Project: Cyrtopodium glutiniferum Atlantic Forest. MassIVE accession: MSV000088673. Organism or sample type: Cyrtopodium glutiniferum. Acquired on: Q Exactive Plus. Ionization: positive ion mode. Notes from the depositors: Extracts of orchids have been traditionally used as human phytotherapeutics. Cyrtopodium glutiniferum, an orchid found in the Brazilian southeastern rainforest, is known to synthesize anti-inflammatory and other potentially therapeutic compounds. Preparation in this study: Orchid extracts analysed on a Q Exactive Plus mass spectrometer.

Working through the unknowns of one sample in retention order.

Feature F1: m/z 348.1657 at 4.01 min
331.1308 (999), 313.1188 (201), 303.1341 (389), 271.1082 (557), 270.0997 (246, C12H16NO6+ (loss of C3H10O2)), 229.0978 (590), 225.1025 (275), 215.0816 (241), 202.0875 (120, C12H12NO2+ (loss of C3H14O6)), 188.0705 (288), 187.0605 (884, C8H11O5+ (loss of C7H15NO3)), 183.0920 (324), 182.0844 (120), 173.0457 (151, C7H9O5+ (loss of C8H17NO3)), 169.0765 (430), 168.0809 (248, C12H10N+ (loss of C3H16O8)), 156.0810 (337, C11H10N+ (loss of C4H16O8)), 146.0605 (313), 144.0816 (183), 130.0653 (195), 127.0394 (599, C6H7O3+), 109.0288 (234, C6H5O2+), 107.0499 (146, C7H7O+), 97.0291 (339, C5H5O2+), 85.0291 (973, C4H5O2+), 84.0817 (152), 81.0342 (372, C5H5O+), 69.0343 (408, C4H5O+)
-> Best ion formula, uncertain: C15H26NO8+. Estimated probability 0.81.

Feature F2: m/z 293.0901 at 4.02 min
293.0862 (67), 289.0007 (50), 276.0868 (220), 234.0769 (57), 187.1087 (211, C8H15N2O3+ (loss of C4H3KO)), 167.0703 (54, C9H11O3+ (loss of C3H7KN2O)), 149.0239 (999, C8H5O3+ (loss of C4H13KN2O)), 120.0810 (57, C8H10N+ (loss of C4H8KNO4)), 116.0711 (195, C5H10NO2+ (loss of C7H8KNO2)), 107.0498 (362, C7H7O+ (loss of C5H11KN2O3)), 86.0972 (57, C5H12N+), 84.0814 (235, C5H10N+), 81.0343 (80, C5H5O+), 74.0608 (109, C3H8NO+), 72.0817 (48, C4H10N+), 71.0863 (270, C5H11+), 71.0501 (62, C4H7O+), 70.0660 (123, C4H8N+), 69.0342 (84, C4H5O+), 57.0707 (86, C4H9+), 52.9807 (40)
-> Best ion formula, uncertain: C12H18KN2O4+. This ion alone may not settle the call. Estimated probability 0.52.

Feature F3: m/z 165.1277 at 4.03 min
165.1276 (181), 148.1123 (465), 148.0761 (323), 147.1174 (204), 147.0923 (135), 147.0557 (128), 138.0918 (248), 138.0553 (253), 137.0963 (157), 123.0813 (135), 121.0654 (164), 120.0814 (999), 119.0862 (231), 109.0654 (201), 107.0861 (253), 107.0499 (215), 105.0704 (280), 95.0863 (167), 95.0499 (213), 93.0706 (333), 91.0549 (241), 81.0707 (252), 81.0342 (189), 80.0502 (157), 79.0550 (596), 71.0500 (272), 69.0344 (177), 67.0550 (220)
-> Precursor loses H2O to 147.1174, C2H4 to 137.0963, C2H6O to 119.0862, C4H8 to 109.0654. Low-mass fragments fit 147.1174 C11H15+, 123.0813 C8H11O+, 121.0654 C8H9O+, 120.0814 C8H10N+, 119.0862 C9H11+, 109.0654 C7H9O+, 107.0861 C8H11+, 107.0499 C7H7O+, 105.0704 C8H9+, 95.0863 C7H11+, 95.0499 C6H7O+, 93.0706 C7H9+, 91.0549 C7H7+, 81.0707 C6H9+, 81.0342 C5H5O+, 79.0550 C6H7+, 71.0500 C4H7O+, 69.0344 C4H5O+, 67.0550 C5H7+. Possible markers: 120.0814 (phenylalanine immonium), 91.0549 (benzyl or tropylium). No formula scored well. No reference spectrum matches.
